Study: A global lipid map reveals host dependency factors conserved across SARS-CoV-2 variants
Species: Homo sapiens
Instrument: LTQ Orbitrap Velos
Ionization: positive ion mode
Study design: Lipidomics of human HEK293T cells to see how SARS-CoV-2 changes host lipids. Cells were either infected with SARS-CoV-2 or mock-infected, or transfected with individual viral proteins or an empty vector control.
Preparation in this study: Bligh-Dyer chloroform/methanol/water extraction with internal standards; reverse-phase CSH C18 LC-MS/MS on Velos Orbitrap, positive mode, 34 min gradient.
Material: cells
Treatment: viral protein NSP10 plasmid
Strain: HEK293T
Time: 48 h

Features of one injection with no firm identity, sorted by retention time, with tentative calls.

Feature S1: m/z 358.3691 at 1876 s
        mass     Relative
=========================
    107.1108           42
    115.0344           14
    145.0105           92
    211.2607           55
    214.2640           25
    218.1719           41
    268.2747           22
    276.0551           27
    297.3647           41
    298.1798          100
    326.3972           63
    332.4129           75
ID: Tentative composition C22H48NO2+.

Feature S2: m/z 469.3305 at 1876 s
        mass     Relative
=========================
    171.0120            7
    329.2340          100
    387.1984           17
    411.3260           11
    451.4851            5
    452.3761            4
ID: Tentative composition C28H46NaO4+. This scan alone may not settle the call. Much of the strong signal is not assigned to this ion.

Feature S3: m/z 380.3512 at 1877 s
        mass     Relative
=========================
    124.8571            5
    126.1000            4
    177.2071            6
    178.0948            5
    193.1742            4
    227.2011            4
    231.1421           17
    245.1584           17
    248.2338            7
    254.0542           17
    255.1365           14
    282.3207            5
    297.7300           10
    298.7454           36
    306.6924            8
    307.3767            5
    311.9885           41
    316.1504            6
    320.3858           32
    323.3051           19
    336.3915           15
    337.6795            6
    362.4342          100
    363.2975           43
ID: Tentative composition C22H47NNaO2+. This ion alone may not settle the call. Much of the strong signal is not assigned to this ion.

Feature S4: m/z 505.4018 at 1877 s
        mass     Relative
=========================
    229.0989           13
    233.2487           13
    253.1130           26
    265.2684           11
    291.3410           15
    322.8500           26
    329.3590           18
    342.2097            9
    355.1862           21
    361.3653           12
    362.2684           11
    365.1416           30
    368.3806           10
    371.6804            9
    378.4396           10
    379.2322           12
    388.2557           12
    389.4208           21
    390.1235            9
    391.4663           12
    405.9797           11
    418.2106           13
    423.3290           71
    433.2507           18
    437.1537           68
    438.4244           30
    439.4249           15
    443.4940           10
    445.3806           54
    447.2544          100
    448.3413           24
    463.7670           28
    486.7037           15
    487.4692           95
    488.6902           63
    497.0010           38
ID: Tentative composition C30H53N2O4+. This scan alone may not settle the call. Much of the strong signal is not assigned to this ion.

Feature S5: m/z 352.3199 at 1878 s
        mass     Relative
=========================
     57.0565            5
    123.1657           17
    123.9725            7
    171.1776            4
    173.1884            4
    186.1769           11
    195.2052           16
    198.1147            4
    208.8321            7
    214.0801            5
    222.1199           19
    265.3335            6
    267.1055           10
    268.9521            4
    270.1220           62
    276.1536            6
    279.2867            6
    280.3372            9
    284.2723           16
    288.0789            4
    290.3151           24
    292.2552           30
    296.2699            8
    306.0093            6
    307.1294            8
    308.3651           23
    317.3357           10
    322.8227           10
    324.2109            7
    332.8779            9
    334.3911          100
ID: Tentative composition C20H43NNaO2+. This ion alone may not settle the call. Much of the strong signal is not assigned to this ion.

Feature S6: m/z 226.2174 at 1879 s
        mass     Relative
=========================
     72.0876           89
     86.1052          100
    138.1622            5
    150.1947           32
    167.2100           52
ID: Tentative composition C14H28NO+. This scan alone may not settle the call. Much of the strong signal is not assigned to this ion.

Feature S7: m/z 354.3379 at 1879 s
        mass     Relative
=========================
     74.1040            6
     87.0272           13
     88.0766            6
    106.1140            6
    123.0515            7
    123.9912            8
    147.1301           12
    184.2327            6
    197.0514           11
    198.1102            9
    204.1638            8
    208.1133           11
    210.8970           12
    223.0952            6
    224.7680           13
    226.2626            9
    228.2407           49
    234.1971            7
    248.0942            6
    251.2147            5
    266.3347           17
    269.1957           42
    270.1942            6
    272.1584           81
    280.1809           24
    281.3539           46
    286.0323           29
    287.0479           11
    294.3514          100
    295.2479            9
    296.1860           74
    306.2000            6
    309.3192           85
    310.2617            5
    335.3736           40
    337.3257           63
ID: Tentative composition C22H44NO2+. This scan alone may not settle the call. Much of the strong signal is not assigned to this ion.

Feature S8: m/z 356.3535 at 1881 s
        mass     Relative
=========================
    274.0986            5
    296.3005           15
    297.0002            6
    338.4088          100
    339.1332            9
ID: The ion is C22H46NO2+. Much of the strong signal is not assigned to this ion.
